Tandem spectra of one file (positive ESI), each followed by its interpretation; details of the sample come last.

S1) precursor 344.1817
strong (>30%): 116.0708 [C5H10NO2+] 201.1238 [C9H17N2O3+]
medium (5-30%): 70.0654 [C4H8N+] 86.0966 [C5H12N+] 89.0599 [C4H9O2+] 145.0323 163.0425 229.1189 [C10H17N2O4+]
weak (<5%): 61.0109 97.0287 113.8515 117.0740 133.0863 [C6H13O3+] 141.1026 156.1023 [C8H14NO2+] 202.1276 246.2569 250.9399
Best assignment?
Tentatively Asp-Ile-Pro, CCC(C)C(NC(=O)C(N)CC(=O)O)C(=O)N1CCCC1C(=O)O or a related isomer (C15H25N3O6, [M+H]+). Likely class: Carboxylic acids and derivatives. Retention 96 s.
Candidates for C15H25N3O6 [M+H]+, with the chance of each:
Asp-Ile-Pro, CCC(C)C(NC(=O)C(N)CC(=O)O)C(=O)N1CCCC1C(=O)O, p=0.56
Asp-Leu-Pro, CC(C)CC(NC(=O)C(N)CC(=O)O)C(=O)N1CCCC1C(=O)O, p=0.05
none of these, p=0.39

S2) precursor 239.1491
strong (>30%): 89.0598 [C4H9O2+] 133.0862 [C6H13O3+]
medium (5-30%): 58.0431 68.0980 68.9453 72.0897 73.0286 [C3H5O2+] 84.9598 99.0346 112.0597 121.8764 130.9007 148.0117 159.1493 195.1228 [C8H19O5+ loss of C2H4O] 216.9509 224.8472 234.9616
Which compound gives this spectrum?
Likely pentaethylene glycol, OCCOCCOCCOCCOCCO or a close isomer (C10H22O6, [M+H]+). Retention 98 s.
Candidates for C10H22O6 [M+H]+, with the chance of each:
pentaethylene glycol, OCCOCCOCCOCCOCCO, p=0.44
none of these, p=0.56

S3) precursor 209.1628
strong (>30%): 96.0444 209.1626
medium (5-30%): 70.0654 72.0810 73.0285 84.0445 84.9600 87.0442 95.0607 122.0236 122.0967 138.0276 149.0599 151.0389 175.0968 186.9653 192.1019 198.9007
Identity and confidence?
The ion is C10H22N2NaO+. Another ion of the same compound would help confirm this. Retention 98 s.

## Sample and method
Organism or sample type: Homo sapiens
MS platform: Q Exactive
Preparation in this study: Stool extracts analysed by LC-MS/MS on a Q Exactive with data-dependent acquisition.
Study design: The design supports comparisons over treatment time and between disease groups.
Clinical group: Crohn's disease
Time: week 6
Material: feces
Study: Untargeted Metabolomics Samples UCSD
Tags: untargeted metabolomics, LCMS
Repository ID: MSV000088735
